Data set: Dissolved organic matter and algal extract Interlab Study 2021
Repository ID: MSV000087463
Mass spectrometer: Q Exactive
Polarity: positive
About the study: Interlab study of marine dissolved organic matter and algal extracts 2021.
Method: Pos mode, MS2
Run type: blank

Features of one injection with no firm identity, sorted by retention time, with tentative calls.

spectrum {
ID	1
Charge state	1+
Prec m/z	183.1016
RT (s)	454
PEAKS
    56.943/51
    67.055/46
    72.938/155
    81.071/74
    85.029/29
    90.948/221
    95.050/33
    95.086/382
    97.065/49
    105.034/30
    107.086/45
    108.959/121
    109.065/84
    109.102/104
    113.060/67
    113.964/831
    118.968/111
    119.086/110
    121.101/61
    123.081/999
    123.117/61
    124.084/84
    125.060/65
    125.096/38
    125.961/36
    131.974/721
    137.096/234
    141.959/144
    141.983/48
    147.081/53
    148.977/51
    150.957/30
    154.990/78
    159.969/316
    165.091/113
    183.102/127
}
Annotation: C10H15O3+; most likely C10H14O3 as [M+H]+. No structure assigned. Some main peaks are unassigned, so the spectrum may be mixed.

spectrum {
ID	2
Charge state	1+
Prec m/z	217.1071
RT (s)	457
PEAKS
    55.055/109 "C4H7+"
    67.055/23
    69.071/23
    83.050/146 "C5H7O+"
    83.086/31
    85.065/33
    87.045/37
    89.024/39
    89.060/125 "C4H9O2+"
    99.044/20
    101.060/162 "C5H9O2+"
    111.044/437 "C6H7O2+"
    113.060/27
    127.076/54 "C7H11O2+"
    128.951/27
    129.055/330 "C6H9O3+"
    146.961/26
    147.065/22
    147.080/23
    151.938/44
    153.936/40
    155.070/999 "C8H11O3+"
    156.074/63
    157.101/28
    159.116/28
    173.081/740 "C8H13O4+"
    174.084/33
    175.112/39
    176.972/36
    199.096/70 "C10H15O4+"
    217.106/731 "C10H17O5+ (precursor)"
}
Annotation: [M+H]+ of C10H16O5; a weak lead is Lactone G (AA-DEG), O=C1CCCCC(=O)OCCOCCO1 or something close to it. Estimated probability 0.62.
Ranked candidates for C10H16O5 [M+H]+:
  Lactone G (AA-DEG), O=C1CCCCC(=O)OCCOCCO1 0.36
  something else 0.64

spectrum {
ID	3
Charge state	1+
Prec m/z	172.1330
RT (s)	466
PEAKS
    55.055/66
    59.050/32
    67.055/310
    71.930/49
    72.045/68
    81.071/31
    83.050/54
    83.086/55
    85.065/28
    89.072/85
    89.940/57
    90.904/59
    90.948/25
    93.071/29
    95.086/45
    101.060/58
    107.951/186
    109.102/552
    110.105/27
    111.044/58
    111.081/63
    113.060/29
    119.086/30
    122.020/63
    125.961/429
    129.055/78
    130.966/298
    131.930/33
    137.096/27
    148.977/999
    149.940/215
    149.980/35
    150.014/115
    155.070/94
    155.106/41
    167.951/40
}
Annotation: C9H18NO2+; most likely C9H14O2 as [M+NH4]+. No structure assigned. Some main peaks are unassigned, so the spectrum may be mixed.

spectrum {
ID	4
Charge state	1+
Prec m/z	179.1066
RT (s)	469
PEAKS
    55.935/43
    56.966/95
    67.055/48 "C5H7+"
    69.034/42 "C4H5O+"
    81.071/86 "C6H9+"
    91.055/67 "C7H7+"
    93.070/105 "C7H9+"
    95.086/201 "C7H11+"
    105.070/104 "C8H9+"
    107.086/115 "C8H11+"
    109.065/83 "C7H9O+"
    109.102/178 "C8H13+"
    119.050/81 "C8H7O+"
    119.086/213 "C9H11+"
    121.065/124 "C8H9O+"
    121.101/346
    123.080/114
    123.117/51
    128.951/68
    131.975/49
    132.959/43
    133.101/199 "C10H13+"
    135.080/41 "C9H11O+"
    135.117/51
    136.088/65
    137.060/65 "C8H9O2+"
    137.096/999
    138.100/69
    146.961/106
    151.075/51 "C9H11O2+"
    151.112/93 "C10H15O+"
    155.975/159
    161.096/278 "C11H13O+"
    161.133/162
    162.127/102
    179.107/819 "C11H15O2+ (precursor)"
}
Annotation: C11H15O2+; most likely C11H14O2 as [M+H]+. No structure assigned. Estimated probability 0.81.
Ranked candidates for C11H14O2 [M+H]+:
  3-acetyl-2,4,4-trimethylcyclohexa-2,5-dien-1-one, CC(=O)C1=C(C)C(=O)C=CC1(C)C 0.16
  2,6-dimethyl-6-(2-oxopropyl)cyclohexa-2,4-dien-1-one, CC(=O)CC1(C)C=CC=C(C)C1=O 0.10
  5-acetyl-4,6,6-trimethylcyclohexa-2,4-dien-1-one, CC(=O)C1=C(C)C=CC(=O)C1(C)C 0.07
  something else 0.67

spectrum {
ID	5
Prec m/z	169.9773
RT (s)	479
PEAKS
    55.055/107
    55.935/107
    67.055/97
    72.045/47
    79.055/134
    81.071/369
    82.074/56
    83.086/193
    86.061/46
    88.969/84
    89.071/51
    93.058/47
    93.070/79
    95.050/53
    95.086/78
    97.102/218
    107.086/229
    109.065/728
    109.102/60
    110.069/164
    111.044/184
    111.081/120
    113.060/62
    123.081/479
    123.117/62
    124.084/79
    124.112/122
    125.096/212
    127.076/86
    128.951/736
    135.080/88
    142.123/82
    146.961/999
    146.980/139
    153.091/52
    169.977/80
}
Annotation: No formula scored well. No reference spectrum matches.

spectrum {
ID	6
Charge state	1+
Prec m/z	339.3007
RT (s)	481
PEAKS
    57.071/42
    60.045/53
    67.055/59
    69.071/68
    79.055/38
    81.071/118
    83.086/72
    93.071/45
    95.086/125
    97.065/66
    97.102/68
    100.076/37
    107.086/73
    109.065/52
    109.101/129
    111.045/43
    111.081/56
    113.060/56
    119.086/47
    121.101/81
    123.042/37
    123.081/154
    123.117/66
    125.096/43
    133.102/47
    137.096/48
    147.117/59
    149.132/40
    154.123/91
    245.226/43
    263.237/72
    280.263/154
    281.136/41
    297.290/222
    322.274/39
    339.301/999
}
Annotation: Neutral losses: NH3 to 322.274, C2H2O to 297.290. Candidate ion formulas, none certain: C20H39N2O2+ 0.90. Top candidate: [M+H]+ of C20H38N2O2. If C20H39N2O2+: assigned ions: 322.274 C20H36NO2+, 297.290 C18H37N2O+, 280.263 C18H34NO+, 263.237 C18H31O+, 154.123 C9H16NO+, 149.132 C11H17+, 147.117 C11H15+, 133.102 C10H13+, 119.086 C9H11+, 113.060 C6H9O2+, 111.081 C7H11O+, 111.045 C6H7O2+, 109.101 C8H13+, 109.065 C7H9O+, 107.086 C8H11+, 100.076 C5H10NO+, 97.102 C7H13+, 97.065 C6H9O+, 95.086 C7H11+, 93.071 C7H9+, 83.086 C6H11+, 81.071 C6H9+, 79.055 C6H7+, 69.071 C5H9+, 67.055 C5H7+, 60.045 C2H6NO+, 57.071 C4H9+. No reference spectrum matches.

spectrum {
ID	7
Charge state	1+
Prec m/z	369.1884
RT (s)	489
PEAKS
    93.071/96 "C7H9+"
    95.049/77 "C6H7O+"
    95.087/185 "C7H11+"
    97.066/209 "C6H9O+"
    99.045/115 "C5H7O2+"
    101.060/84 "C5H9O2+"
    107.086/80 "C8H11+"
    109.065/79 "C7H9O+"
    109.102/151 "C8H13+"
    111.081/115 "C7H11O+"
    113.060/117 "C6H9O2+"
    121.064/96
    121.102/121
    123.042/435 "C5H8NaO2+"
    123.080/299
    125.060/87 "C7H9O2+"
    137.059/144
    137.097/80
    139.075/103 "C8H11O2+"
    151.075/72 "C9H11O2+"
    155.107/90 "C9H15O2+"
    177.090/79
    179.105/251 "C9H16NaO2+"
    181.084/217 "C8H14NaO3+"
    183.064/173 "C7H12NaO4+"
    193.123/76 "C12H17O2+"
    195.100/80 "C9H16NaO3+"
    197.079/119 "C8H14NaO4+"
    223.096/139 "C10H16NaO4+"
    237.110/280 "C11H18NaO4+"
    277.216/93
    295.153/146
    311.183/70
    327.078/178
    328.081/97
    369.188/999 "C17H30NaO7+ (precursor)"
}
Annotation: C17H30NaO7+; most likely C17H30O7 as [M+Na]+. No structure assigned. Estimated probability 0.86.

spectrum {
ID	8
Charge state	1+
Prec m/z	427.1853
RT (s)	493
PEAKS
    56.050/38
    100.040/44 "C4H6NO2+"
    123.042/37
    123.081/35
    135.080/86 "C9H11O+"
    145.101/27
    147.080/54 "C10H11O+"
    161.096/81 "C11H13O+"
    173.096/234 "C12H13O+"
    181.083/28
    234.112/999 "C13H16NO3+"
    235.115/89
    427.182/118
}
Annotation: [M+H]+ of C23H26N2O6; best candidate, uncertain: CC(C)(c1ccc(OCC2CNC(=O)O2)cc1)c1ccc(OCC2CNC(=O)O2)cc1. Estimated probability 0.53.
Ranked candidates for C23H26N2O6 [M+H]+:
  CC(C)(c1ccc(OCC2CNC(=O)O2)cc1)c1ccc(OCC2CNC(=O)O2)cc1 0.53
  something else 0.47

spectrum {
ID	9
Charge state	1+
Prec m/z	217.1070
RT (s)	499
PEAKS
    55.055/124 "C4H7+"
    83.050/193 "C5H7O+"
    83.086/38
    85.065/34
    87.044/24
    89.024/29
    89.060/106 "C4H9O2+"
    101.060/153 "C5H9O2+"
    111.044/453 "C6H7O2+"
    113.060/35
    119.085/25
    127.076/47 "C7H11O2+"
    128.951/20
    129.055/328 "C6H9O3+"
    133.101/25
    146.961/28
    147.065/25
    151.938/51
    153.937/47
    155.070/999 "C8H11O3+"
    156.073/57
    157.100/23
    159.117/42
    171.116/28
    173.081/689 "C8H13O4+"
    174.084/46
    175.112/60
    176.971/21
    199.096/70 "C10H15O4+"
    199.148/20
    217.106/744 "C10H17O5+ (precursor)"
}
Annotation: [M+H]+ of C10H16O5; a weak lead is Lactone G (AA-DEG), O=C1CCCCC(=O)OCCOCCO1 or something close to it. Estimated probability 0.61.
Ranked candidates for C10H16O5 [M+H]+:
  Lactone G (AA-DEG), O=C1CCCCC(=O)OCCOCCO1 0.36
  something else 0.64

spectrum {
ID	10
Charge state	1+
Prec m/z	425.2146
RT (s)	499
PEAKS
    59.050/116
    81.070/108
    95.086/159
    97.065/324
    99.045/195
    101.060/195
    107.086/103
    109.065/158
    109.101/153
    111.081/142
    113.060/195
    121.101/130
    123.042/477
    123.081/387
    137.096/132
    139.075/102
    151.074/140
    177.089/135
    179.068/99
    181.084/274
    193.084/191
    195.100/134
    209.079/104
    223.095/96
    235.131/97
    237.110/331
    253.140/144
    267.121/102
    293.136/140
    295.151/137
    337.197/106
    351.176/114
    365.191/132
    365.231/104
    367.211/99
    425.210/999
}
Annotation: Neutral losses: C2H4O2 to 365.191. By mass alone: 59.050 C3H7O+. No formula scored well. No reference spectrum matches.

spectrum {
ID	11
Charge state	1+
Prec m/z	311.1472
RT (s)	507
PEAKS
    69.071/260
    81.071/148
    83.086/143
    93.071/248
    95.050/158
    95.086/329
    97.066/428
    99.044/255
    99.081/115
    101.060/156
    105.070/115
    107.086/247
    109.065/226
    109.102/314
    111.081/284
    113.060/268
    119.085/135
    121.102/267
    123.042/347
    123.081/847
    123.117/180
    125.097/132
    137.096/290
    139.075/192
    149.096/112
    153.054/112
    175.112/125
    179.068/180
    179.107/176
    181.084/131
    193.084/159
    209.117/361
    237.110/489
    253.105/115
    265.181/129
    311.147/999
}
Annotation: Neutral losses: C5H8O4 to 179.107, C6H10O5 to 149.096. By mass alone: 93.071 C7H9+, 83.086 C6H11+, 81.071 C6H9+, 69.071 C5H9+. Candidate ion formulas, none certain: C14H24NaO6+ 0.10. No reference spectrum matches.

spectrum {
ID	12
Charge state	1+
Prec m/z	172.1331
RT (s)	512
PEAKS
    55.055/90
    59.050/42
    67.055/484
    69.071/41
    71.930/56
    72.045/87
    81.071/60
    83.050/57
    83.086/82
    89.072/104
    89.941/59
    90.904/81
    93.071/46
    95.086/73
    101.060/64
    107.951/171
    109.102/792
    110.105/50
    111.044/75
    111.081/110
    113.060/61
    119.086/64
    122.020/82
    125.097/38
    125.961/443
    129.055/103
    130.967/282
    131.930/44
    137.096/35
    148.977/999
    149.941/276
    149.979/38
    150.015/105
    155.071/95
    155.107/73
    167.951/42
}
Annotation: C9H18NO2+; most likely C9H14O2 as [M+NH4]+. No structure assigned. Some main peaks are unassigned, so the spectrum may be mixed.

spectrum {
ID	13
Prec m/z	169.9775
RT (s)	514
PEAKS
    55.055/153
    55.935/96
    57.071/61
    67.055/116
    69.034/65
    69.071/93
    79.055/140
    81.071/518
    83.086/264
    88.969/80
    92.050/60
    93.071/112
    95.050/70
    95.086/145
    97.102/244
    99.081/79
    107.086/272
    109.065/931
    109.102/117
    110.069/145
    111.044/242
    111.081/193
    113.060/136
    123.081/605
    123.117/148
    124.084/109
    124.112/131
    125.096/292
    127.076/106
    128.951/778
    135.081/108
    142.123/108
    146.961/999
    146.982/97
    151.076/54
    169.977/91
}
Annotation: No formula scored well. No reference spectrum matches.

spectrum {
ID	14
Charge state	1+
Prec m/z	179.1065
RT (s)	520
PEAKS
    56.966/63
    67.055/38
    81.071/44 "C6H9+"
    91.055/77 "C7H7+"
    93.071/89 "C7H9+"
    95.050/31
    95.086/168 "C7H11+"
    105.071/71 "C8H9+"
    107.086/56 "C8H11+"
    109.065/71 "C7H9O+"
    109.102/129 "C8H13+"
    113.964/34
    119.050/51 "C8H7O+"
    119.086/144 "C9H11+"
    121.065/130 "C8H9O+"
    121.102/230
    123.081/80
    123.117/47
    128.951/53
    132.959/39
    133.065/30
    133.101/198 "C10H13+"
    135.080/57 "C9H11O+"
    136.089/88
    137.060/58 "C8H9O2+"
    137.096/999
    138.100/68
    143.085/30
    146.962/66
    151.076/41 "C9H11O2+"
    151.112/78 "C10H15O+"
    155.975/121
    161.096/214 "C11H13O+"
    161.133/60
    162.128/120
    179.107/886 "C11H15O2+ (precursor)"
}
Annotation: C11H15O2+; most likely C11H14O2 as [M+H]+. No structure assigned. Estimated probability 0.82.
Ranked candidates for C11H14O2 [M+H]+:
  3-acetyl-2,4,4-trimethylcyclohexa-2,5-dien-1-one, CC(=O)C1=C(C)C(=O)C=CC1(C)C 0.16
  2,6-dimethyl-6-(2-oxopropyl)cyclohexa-2,4-dien-1-one, CC(=O)CC1(C)C=CC=C(C)C1=O 0.10
  5-acetyl-4,6,6-trimethylcyclohexa-2,4-dien-1-one, CC(=O)C1=C(C)C=CC(=O)C1(C)C 0.07
  something else 0.67

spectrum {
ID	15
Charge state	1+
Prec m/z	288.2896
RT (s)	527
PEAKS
    57.071/42 "C4H9+"
    69.070/16 "C5H9+"
    70.066/40 "C4H8N+"
    71.086/32 "C5H11+"
    85.065/13 "C5H9O+"
    88.076/115 "C4H10NO+"
    93.070/21 "C7H9+"
    95.086/30 "C7H11+"
    97.065/21 "C6H9O+"
    99.044/24
    103.039/12
    106.087/160 "C4H12NO2+"
    107.086/16 "C8H11+"
    109.065/23
    109.101/16 "C8H13+"
    111.044/17
    113.060/54
    119.086/21
    121.101/26
    123.080/42
    123.117/21
    125.060/14
    133.101/13
    135.081/19
    135.116/15
    137.096/23
    145.101/14
    151.112/17
    157.100/15
    161.096/16
    187.112/14
    193.122/15
    195.091/18
    270.279/35 "C17H36NO+"
    271.170/14
    288.289/999 "C17H38NO2+ (precursor)"
}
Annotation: Ion formula probably C17H38NO2+. Estimated probability 0.82.
